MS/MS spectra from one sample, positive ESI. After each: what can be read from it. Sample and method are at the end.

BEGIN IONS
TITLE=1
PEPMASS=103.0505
56.965 12
58.961 5
60.045 100 C2H6NO+
61.040 39
80.016 3
80.035 2
84.960 24
85.029 3
100.025 5
103.051 3 precursor
END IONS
Tentative composition C3H7N2O2+. The call may need more than this one scan. (p = 0.72). Observed at 1434 s.
Possible structures for C3H6N2O2 [M+H]+ (probability): Acetylurea, CC(=O)NC(N)=O (0.50); none of these (0.50)

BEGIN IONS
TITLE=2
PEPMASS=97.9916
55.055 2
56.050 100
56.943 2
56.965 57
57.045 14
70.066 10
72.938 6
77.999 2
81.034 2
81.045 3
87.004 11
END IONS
Probably not a sample metabolite as such: magnesium adduct ion, MgC2H4NS+. A better scan would help confirm this. (p = 0.89). Observed at 1442 s.

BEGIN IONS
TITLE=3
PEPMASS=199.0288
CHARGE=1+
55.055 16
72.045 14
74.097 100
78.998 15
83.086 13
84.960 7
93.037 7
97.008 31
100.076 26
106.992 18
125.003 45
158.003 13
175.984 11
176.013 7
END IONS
Low-mass fragments fit 72.045 C3H6NO+, 55.055 C4H7+. Observed at 1431 s.

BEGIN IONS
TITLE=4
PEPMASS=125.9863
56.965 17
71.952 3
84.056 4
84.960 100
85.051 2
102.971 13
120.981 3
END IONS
Probably not a sample metabolite as such: calcium adduct ion, CaC3H4NO2+. (p = 0.65). Observed at 1434 s.

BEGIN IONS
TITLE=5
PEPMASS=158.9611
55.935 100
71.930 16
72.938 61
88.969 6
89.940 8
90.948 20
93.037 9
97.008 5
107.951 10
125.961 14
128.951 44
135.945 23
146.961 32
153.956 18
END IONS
Likely inorganic or metal-containing ion. (p = 0.80). Observed at 1434 s.

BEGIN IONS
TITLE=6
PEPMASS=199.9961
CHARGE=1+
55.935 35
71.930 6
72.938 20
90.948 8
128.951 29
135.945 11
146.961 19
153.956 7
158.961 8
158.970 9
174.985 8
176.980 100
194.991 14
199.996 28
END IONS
Likely inorganic or metal-containing ion. (p = 0.80). Observed at 1439 s.

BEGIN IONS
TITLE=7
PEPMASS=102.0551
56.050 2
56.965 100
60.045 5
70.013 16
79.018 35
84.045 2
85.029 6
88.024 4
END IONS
Tentative composition C4H8NO2+. Much of the strong signal is not assigned to this ion. Observed at 1440 s.

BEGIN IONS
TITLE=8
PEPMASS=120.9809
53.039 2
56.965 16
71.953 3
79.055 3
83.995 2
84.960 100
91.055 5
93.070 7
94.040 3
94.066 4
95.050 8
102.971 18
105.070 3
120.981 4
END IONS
Likely inorganic or metal-containing ion. (p = 0.80). Observed at 1436 s.

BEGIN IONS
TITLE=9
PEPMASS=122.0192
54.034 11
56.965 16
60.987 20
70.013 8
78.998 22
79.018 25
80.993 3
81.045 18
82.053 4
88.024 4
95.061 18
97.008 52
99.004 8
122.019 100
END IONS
No annotation. Observed at 1440 s.

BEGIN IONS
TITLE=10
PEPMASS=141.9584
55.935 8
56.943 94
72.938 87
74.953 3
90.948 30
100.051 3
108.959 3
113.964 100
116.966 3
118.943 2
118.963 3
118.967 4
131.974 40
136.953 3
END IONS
Likely inorganic or metal-containing ion. (p = 0.80). Observed at 1440 s.

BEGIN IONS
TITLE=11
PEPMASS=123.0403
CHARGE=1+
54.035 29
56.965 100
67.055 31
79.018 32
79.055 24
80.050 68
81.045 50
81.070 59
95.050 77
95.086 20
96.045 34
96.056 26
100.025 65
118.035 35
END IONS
Probably not a sample metabolite as such: magnesium adduct ion, MgC4H7N2O+. A better scan would help confirm this. (p = 0.90). Observed at 1432 s.

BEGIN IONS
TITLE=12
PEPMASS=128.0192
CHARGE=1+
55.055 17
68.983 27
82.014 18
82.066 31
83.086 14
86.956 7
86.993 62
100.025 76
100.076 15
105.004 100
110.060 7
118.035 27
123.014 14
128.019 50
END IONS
Probably not a sample metabolite as such: magnesium adduct ion, MgC3H6NO3+. (p = 0.87). Observed at 1441 s.

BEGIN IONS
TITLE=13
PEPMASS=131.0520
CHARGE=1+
56.966 5
60.045 5
71.930 15
72.045 3
72.938 9
75.027 50 C3H7S+
85.076 8
88.024 4
89.940 6
93.037 100 C3H9OS+
97.008 11
107.951 7
125.961 10
131.052 17 precursor
END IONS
Tentative composition C6H11OS+. The call may need more than this one scan. (p = 0.76). Observed at 1439 s.

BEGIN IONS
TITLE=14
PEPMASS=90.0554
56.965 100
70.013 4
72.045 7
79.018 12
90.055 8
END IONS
Tentative composition C3H8NO2+. Much of the strong signal is not assigned to this ion. Observed at 1437 s.

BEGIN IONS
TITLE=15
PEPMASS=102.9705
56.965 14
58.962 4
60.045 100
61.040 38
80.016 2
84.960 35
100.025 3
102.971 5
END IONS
Probably not a sample metabolite as such: calcium adduct ion, CaC2H2NNa+. (p = 0.59). Observed at 1442 s.

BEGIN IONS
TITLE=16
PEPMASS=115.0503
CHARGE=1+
55.935 7
58.029 5 C2H4NO+
59.050 6 C3H7O+
67.030 100 C3H3N2+
69.034 5
69.070 12
72.045 7 C3H6NO+
72.938 13
73.040 12 C2H5N2O+
74.024 4 C2H4NO2+
87.044 8
87.056 5 C3H7N2O+
88.040 8 C3H6NO2+
115.050 37 precursor
END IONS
Tentative composition C4H7N2O2+. (p = 0.66). Observed at 1439 s.

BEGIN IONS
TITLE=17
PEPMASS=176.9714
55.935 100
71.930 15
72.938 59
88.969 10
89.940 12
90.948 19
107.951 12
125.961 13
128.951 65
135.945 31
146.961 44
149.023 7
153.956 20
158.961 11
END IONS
Likely inorganic or metal-containing ion. (p = 0.80). Observed at 1432 s.

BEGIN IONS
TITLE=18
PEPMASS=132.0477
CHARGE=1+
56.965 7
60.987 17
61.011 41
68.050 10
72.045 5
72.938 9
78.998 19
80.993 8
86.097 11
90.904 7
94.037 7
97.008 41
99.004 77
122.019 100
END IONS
Tentative composition C5H10NOS+. Much of the strong signal is not assigned to this ion. Observed at 1433 s.

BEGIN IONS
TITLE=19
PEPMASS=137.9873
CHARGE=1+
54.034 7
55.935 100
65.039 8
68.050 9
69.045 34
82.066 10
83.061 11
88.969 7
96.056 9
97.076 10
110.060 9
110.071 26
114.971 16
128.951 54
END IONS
Probably not a sample metabolite as such: iron adduct ion, FeC4H6N2+. (p = 0.96). Observed at 1442 s.

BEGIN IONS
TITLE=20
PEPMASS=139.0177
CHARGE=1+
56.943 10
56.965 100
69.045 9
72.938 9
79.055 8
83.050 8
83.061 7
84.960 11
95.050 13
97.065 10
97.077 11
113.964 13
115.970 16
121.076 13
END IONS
Probably not a sample metabolite as such: calcium adduct ion, CaC4H7N2O+. A better scan would help confirm this. (p = 0.77). Observed at 1438 s.

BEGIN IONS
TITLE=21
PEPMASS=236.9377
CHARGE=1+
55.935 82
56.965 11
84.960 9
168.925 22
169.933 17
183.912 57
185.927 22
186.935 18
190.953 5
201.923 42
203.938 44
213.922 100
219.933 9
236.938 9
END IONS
Likely inorganic or metal-containing ion. (p = 0.80). Observed at 1442 s.

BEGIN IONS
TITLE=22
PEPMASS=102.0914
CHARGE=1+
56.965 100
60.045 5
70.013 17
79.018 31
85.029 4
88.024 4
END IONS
Tentative composition C5H12NO+. The call may need more than this one scan. Much of the strong signal is not assigned to this ion. Observed at 1434 s.

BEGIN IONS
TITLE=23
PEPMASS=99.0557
54.034 10 C3H4N+
55.018 4 C3H3O+
56.050 21 C3H6N+
56.965 10
57.034 2 C3H5O+
57.045 6 C2H5N2+
58.029 4 C2H4NO+
58.066 2
60.045 2 C2H6NO+
71.061 31 C3H7N2+
72.045 27 C3H6NO+
82.029 16 C4H4NO+
97.008 3
99.056 100 precursor
END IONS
C4H7N2O+; most likely C4H6N2O as [M+H]+. No structure assigned. (p = 0.85). Observed at 1436 s.

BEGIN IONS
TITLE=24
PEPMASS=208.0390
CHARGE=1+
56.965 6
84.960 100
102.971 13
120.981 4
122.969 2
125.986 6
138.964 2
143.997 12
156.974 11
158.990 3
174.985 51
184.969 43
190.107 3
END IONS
Likely inorganic or metal-containing ion. (p = 0.80). Observed at 1433 s.

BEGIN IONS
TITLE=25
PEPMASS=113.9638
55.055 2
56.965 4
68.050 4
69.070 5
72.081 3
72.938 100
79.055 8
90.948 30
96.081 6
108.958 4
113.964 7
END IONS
Probably not a sample metabolite as such: iron adduct ion, FeC2H4NO+. (p = 0.97). Observed at 1440 s.

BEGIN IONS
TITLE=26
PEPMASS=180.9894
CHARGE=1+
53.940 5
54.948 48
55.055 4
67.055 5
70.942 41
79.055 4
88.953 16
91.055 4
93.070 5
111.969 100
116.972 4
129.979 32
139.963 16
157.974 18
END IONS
Likely inorganic or metal-containing ion. A better scan would help confirm this. (p = 0.78). Observed at 1435 s.

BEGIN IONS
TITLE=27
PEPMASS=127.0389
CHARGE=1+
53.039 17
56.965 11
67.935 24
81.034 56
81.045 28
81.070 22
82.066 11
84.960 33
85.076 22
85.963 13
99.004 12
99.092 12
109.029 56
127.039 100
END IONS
Composition C6H7O3+; not identified further. Observed at 1434 s.

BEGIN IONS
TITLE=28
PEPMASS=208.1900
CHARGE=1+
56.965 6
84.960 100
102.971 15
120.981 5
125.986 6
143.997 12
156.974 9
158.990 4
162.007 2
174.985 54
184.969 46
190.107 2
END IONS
Likely inorganic or metal-containing ion. (p = 0.80). Observed at 1441 s.

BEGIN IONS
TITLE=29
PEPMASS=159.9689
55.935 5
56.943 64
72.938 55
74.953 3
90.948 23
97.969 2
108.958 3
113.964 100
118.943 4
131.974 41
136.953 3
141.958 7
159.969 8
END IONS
Likely inorganic or metal-containing ion. (p = 0.80). Observed at 1440 s.

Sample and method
Source: Arabidopsis thaliana
Mass spectrometer: Q Exactive
Setting: far-red enriched light
Method: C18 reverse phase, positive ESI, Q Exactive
Material: leaves
Time: 0 h after wounding
Treatment: wounding
Genotype: wild type (Col)
Extract: methanol-water (1:1)
Study: Athaliana WT mutant 0-6h positive mode
